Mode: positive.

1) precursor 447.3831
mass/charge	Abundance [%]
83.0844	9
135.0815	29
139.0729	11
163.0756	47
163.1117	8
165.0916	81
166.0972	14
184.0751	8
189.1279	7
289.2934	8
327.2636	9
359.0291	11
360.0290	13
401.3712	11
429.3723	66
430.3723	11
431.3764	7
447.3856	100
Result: Precursor loses H2O to 429.3723. Main product ions: 429.3723 C29H49O2+, 165.0916 C10H13O2+, 163.0756 C10H11O2+. Likely formula C29H50O3 ([M+H]+, ion C29H51O3+). Estimated probability 0.71. It comes off at 13.5 min.
Possible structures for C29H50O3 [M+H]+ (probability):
- Tocopherylquinone, CC1=C(C)C(=O)C(CCC(C)(O)CCCC(C)CCCC(C)CCCC(C)C)=C(C)C1=O (0.25)
- Cc1c(C)c2c(c(C)c1O)CCC(C)(CCCC(C)CC(O)CC(C)CCCC(C)C)O2 (0.11)
- Cc1c(O)c(C)c2c(c1CO)OC(C)(CCCC(C)CCCC(C)CCCC(C)C)CC2 (0.11)
- Cc1c(C)c2c(c(C)c1O)CCC(C)(CCCC(C)CCCC(C)CCC(O)C(C)C)O2 (0.10)
- Cc1c(C)c2c(c(C)c1O)CCC(C)(CCCCCCCCCCCCCCCCO)O2 (0.10)
- something else (0.33)

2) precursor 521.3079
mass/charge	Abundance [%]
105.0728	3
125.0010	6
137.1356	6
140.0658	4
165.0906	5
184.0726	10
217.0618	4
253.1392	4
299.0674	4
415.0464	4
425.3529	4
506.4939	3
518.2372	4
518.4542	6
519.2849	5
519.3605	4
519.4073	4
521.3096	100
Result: Reads as siloxane background ion. This scan alone may not settle the call. Estimated probability 0.93. It comes off at 13.5 min.

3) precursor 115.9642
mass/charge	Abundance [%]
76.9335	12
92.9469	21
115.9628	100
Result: Reads as inorganic or metal-containing ion. This scan alone may not settle the call. Estimated probability 0.76. It comes off at 13.5 min.

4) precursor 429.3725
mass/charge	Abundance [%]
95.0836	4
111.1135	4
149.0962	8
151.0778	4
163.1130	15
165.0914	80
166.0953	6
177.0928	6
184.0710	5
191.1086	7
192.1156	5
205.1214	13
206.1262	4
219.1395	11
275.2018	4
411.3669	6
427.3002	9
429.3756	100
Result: Small ions: 165.0914 C10H13O2+, 149.0962 C10H13O+. Ranked ion formulas (unconfirmed): C29H49O2+ 0.14. It comes off at 13.6 min.

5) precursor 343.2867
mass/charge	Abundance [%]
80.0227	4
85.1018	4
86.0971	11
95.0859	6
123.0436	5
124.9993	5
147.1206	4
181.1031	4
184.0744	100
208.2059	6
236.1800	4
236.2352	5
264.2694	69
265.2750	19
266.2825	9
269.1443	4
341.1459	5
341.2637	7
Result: Small ions: 95.0859 C7H11+, 86.0971 C5H12N+. It comes off at 13.6 min.

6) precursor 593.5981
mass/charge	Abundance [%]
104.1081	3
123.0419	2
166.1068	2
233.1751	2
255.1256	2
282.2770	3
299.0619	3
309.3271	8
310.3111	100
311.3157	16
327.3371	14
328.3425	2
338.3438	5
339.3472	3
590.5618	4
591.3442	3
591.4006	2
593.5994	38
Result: Tentatively CCCCCCCCCCCCCCCCCC(=O)NCCNC(=O)CCCCCCCCCCCCCCCCC or a related isomer (C38H76N2O2, [M+H]+). This scan alone may not settle the call. Estimated probability 0.62. It comes off at 13.8 min.
Possible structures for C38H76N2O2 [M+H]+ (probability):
- CCCCCCCCCCCCCCCCCC(=O)NCCNC(=O)CCCCCCCCCCCCCCCCC (0.62)
- CC(C)CCCCCCCCCCCCCCC(=O)NCCNC(=O)CCCCCCCCCCCCCCC(C)C (0.03)
- something else (0.35)

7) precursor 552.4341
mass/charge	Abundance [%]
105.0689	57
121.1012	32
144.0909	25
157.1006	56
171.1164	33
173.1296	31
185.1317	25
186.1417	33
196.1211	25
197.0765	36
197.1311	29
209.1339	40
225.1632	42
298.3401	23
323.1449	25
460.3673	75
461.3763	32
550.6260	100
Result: Small ions: 171.1164 C13H15+, 157.1006 C12H13+, 121.1012 C9H13+. It comes off at 13.8 min.

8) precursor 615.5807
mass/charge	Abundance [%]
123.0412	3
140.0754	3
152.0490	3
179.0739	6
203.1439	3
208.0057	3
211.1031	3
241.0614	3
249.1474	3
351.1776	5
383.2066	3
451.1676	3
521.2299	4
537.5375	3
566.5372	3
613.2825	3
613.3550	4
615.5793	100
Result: Composition C38H76N2NaO2+; not identified further. Another ion of the same compound would help confirm this. It comes off at 13.8 min.

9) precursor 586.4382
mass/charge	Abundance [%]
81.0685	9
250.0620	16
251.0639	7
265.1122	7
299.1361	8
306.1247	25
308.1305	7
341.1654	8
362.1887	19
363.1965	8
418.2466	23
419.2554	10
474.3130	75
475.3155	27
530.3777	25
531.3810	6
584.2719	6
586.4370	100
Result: Ion formula probably C38H56N3O2+. This scan alone may not settle the call. It comes off at 13.9 min.

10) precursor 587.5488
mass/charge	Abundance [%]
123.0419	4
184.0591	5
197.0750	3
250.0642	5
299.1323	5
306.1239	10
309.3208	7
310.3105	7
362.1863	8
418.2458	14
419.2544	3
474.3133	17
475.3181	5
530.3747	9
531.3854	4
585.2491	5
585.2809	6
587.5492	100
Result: Ion formula probably C36H72N2NaO2+. Another ion of the same compound would help confirm this. It comes off at 13.9 min.

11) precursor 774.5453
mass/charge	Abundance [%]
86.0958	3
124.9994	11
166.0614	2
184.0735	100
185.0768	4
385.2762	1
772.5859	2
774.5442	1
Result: Ion formula probably C45H77NO7P+. This scan alone may not settle the call. Estimated probability 0.55. It comes off at 13.9 min.

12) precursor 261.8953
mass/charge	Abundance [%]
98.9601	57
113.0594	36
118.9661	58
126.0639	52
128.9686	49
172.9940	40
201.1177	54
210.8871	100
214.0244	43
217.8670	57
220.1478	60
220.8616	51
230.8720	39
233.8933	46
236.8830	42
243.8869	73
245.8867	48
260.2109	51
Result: Reads as inorganic or metal-containing ion. Estimated probability 0.65. It comes off at 13.9 min.

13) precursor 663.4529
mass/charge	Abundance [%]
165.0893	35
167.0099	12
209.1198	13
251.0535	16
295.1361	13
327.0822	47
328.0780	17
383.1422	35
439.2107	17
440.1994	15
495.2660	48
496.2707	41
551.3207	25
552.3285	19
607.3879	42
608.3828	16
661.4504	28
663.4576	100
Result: Peaks explained: 495.2660 C30H40O4P+, 383.1422 C22H24O4P+. Likely formula C42H63O4P ([M+H]+, ion C42H64O4P+). It comes off at 14.0 min.

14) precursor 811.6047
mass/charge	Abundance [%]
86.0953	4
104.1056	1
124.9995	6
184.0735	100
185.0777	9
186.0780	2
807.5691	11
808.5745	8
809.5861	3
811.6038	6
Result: [M+H]+ of PC 38:4, C46H84NO8P. The selected precursor is its M+1 isotope peak. Estimated probability 0.91. It comes off at 14.0 min.

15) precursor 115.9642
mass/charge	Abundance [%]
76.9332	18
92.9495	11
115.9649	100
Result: Reads as inorganic or metal-containing ion. This scan alone may not settle the call. Estimated probability 0.75. It comes off at 14.1 min.

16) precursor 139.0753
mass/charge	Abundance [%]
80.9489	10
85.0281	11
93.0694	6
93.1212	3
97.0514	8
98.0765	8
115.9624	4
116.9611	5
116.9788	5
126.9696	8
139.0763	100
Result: Precursor loses CH2O2 to 93.0694. Fragment formulas: 93.0694 C7H9+, 85.0281 C4H5O2+. Likely formula C8H10O2 ([M+H]+, ion C8H11O2+). It comes off at 14.1 min.

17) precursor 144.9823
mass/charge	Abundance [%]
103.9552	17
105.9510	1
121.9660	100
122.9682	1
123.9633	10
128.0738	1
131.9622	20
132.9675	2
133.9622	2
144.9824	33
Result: Reads as inorganic or metal-containing ion. This scan alone may not settle the call. Estimated probability 0.74. It comes off at 14.1 min.

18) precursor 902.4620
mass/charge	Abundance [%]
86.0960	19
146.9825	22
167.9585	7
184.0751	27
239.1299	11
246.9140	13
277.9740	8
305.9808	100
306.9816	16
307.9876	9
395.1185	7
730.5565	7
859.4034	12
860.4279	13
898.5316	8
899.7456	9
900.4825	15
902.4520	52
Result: Small ions: 86.0960 C5H12N+. It comes off at 14.1 min.

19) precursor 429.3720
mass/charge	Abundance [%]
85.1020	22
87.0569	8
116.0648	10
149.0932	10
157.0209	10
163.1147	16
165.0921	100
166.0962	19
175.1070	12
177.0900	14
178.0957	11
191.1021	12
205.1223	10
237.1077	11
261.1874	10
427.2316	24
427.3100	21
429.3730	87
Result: Fragment formulas: 205.1223 C13H17O2+, 177.0900 C11H13O2+, 85.1020 C6H13+. Composition C29H49O2+; not identified further. It comes off at 14.1 min.

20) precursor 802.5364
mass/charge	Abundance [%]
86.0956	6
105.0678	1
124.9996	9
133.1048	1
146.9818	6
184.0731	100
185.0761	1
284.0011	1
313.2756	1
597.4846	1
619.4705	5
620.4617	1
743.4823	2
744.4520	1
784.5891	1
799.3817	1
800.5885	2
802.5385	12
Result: Fragments: 146.9818 C2H5NaO4P+, 86.0956 C5H12N+. Ion formula probably C44H78NNaO8P+. Estimated probability 0.87. It comes off at 14.3 min.

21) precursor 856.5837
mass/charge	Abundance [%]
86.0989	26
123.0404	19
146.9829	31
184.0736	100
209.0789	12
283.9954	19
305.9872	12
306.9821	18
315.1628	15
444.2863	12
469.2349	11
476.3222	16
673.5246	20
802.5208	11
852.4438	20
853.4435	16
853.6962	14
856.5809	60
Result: Ion formula probably C50H83NO8P+. This scan alone may not settle the call. It comes off at 14.3 min.

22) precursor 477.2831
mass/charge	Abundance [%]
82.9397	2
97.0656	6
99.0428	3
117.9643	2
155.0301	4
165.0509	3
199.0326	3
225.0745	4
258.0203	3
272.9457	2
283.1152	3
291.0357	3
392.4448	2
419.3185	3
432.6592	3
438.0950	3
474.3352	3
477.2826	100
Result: Fragment formulas: 283.1152 C12H20NaO6+, 97.0656 C6H9O+. Ion formula probably C25H42NaO7+. It comes off at 14.4 min.

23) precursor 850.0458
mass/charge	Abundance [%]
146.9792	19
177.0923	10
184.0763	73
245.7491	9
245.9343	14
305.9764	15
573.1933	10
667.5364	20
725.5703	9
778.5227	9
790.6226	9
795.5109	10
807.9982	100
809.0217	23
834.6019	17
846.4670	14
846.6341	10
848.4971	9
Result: Precursor loses C3H6 to 807.9982. It comes off at 14.4 min.

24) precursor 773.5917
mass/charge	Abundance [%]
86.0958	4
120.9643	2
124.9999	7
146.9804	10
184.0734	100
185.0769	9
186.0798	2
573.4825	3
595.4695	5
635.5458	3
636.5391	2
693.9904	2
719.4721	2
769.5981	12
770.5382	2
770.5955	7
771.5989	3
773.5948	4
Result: Ion formula probably C43H83NO8P+. It comes off at 14.5 min.

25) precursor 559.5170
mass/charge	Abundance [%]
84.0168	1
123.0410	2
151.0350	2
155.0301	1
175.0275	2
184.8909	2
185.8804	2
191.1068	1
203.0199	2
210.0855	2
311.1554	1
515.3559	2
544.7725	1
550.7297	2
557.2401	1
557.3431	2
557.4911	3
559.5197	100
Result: Composition C34H68N2NaO2+; not identified further. Another ion of the same compound would help confirm this. It comes off at 14.5 min.

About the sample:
Species: Homo sapiens
Instrument: maXis 4G
Preparation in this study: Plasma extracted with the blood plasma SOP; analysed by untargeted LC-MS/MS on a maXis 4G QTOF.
Material: blood plasma
Clinical group: healthy
Study: Nobel twin study blood plasma
